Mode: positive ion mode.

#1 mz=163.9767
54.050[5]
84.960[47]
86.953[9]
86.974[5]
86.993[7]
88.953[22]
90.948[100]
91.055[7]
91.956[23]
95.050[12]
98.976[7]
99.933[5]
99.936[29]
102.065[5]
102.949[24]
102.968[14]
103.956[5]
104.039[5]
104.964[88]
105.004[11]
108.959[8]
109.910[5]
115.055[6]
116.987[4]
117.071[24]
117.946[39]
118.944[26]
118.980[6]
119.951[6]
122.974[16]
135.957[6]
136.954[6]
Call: Likely inorganic or metal-containing ion. Estimated probability 0.80. tR 532 s.

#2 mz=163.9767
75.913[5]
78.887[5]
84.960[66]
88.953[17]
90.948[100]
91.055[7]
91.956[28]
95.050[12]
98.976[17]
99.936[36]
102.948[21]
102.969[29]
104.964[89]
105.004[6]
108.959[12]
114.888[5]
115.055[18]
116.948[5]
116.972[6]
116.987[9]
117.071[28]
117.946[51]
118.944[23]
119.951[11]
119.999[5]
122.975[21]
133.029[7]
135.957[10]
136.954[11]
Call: Likely inorganic or metal-containing ion. Estimated probability 0.80. tR 527 s.

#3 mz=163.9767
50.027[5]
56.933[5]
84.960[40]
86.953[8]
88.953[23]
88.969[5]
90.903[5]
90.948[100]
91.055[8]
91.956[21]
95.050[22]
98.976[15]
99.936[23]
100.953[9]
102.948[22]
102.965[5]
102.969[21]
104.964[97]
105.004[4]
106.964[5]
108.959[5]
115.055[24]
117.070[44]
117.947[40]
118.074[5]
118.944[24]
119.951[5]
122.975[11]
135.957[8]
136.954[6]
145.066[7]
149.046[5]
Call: Likely inorganic or metal-containing ion. Estimated probability 0.80. tR 523 s.

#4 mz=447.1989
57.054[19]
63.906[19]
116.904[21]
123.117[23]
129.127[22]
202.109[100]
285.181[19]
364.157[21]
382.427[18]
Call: By mass alone: 129.127 C8H17O+, 123.117 C9H15+. tR 534 s.

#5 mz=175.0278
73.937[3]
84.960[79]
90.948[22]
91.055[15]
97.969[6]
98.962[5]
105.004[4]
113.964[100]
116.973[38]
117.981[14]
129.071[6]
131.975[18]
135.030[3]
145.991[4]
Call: Likely inorganic or metal-containing ion. Estimated probability 0.80. tR 525 s.

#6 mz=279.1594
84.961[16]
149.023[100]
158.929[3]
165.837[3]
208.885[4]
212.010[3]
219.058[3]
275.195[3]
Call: Likely formula C16H22O4 ([M+H]+, ion C16H23O4+). Likely class: Benzene and substituted derivatives. Estimated probability 0.99. tR 513 s.
Peak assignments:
  149.023 C8H5O3+ (loss of C8H18O)
Ranked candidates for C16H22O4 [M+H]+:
  Dibutyl phthalate, CCCCOC(=O)c1ccccc1C(=O)OCCCC 0.30
  Diisobutyl phthalate, CC(C)COC(=O)c1ccccc1C(=O)OCC(C)C 0.08
  other 0.62

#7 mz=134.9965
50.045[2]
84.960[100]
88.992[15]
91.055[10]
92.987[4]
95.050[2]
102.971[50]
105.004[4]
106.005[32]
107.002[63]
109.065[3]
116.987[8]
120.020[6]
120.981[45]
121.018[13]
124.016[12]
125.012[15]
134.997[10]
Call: Likely calcium adduct ion: CaC2H7O4+. Estimated probability 0.91. tR 529 s.

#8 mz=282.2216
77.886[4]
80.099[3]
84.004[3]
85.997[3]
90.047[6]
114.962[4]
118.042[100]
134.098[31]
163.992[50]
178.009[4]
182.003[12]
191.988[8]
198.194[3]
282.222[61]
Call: Composition C20H28N+; not identified further. This scan alone may not settle the call. Some main peaks are unassigned, so the spectrum may be mixed. tR 522 s.

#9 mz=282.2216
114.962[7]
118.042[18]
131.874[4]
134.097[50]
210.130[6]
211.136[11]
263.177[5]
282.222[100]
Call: Likely formula C20H27N ([M+H]+, ion C20H28N+). Estimated probability 0.90. tR 516 s.
Peak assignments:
  282.222 C20H28N+ precursor
  211.136 C15H17N+•
  134.097 C9H12N+ (loss of C11H16)

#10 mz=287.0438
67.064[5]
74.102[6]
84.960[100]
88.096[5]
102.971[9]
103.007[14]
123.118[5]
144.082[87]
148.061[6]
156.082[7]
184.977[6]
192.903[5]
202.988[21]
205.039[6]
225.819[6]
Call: By mass alone: 148.061 C5H10NO4+. tR 515 s.

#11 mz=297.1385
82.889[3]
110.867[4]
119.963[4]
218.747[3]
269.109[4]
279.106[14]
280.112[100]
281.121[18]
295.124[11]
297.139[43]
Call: [M+H]+ of C21H16N2, probably renytoline, N=C(N)c1ccc(C=C2c3ccccc3-c3ccccc32)cc1. Estimated probability 0.78. tR 531 s.
Peak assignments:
  297.139 C21H17N2+ precursor
  281.121 C21H15N+•
  280.112 C21H14N+ (loss of NH3)
  269.109 C19H13N2+ (loss of C2H4)
Ranked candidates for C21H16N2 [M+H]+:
  renytoline, N=C(N)c1ccc(C=C2c3ccccc3-c3ccccc32)cc1 0.78
  other 0.22

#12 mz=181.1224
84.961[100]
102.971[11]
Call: Ion formula probably C11H17O2+. Some main peaks are unassigned, so the spectrum may be mixed. tR 526 s.

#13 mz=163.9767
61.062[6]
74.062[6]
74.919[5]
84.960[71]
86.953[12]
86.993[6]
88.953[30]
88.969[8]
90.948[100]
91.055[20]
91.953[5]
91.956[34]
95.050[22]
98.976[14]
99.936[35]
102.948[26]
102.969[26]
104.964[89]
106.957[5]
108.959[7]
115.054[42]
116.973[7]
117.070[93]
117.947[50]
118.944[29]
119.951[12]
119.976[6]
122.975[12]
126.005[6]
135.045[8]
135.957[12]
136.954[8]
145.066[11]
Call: Likely inorganic or metal-containing ion. Estimated probability 0.80. tR 518 s.

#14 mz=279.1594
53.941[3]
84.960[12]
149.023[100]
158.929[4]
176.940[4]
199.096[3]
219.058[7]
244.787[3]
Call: Likely formula C16H22O4 ([M+H]+, ion C16H23O4+). Likely class: Benzene and substituted derivatives. Estimated probability 1.00. tR 524 s.
Peak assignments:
  149.023 C8H5O3+ (loss of C8H18O)
Ranked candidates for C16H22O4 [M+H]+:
  Dibutyl phthalate, CCCCOC(=O)c1ccccc1C(=O)OCCCC 0.30
  Diisobutyl phthalate, CC(C)COC(=O)c1ccccc1C(=O)OCC(C)C 0.08
  other 0.62

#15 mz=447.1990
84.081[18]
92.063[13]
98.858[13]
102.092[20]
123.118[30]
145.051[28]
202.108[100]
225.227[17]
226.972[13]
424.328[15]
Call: By mass alone: 102.092 C5H12NO+, 84.081 C5H10N+. tR 519 s.

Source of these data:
Mass spectrometer: Thermo Fusion
Run details: run type: standard; material: metabolite standards
Dataset: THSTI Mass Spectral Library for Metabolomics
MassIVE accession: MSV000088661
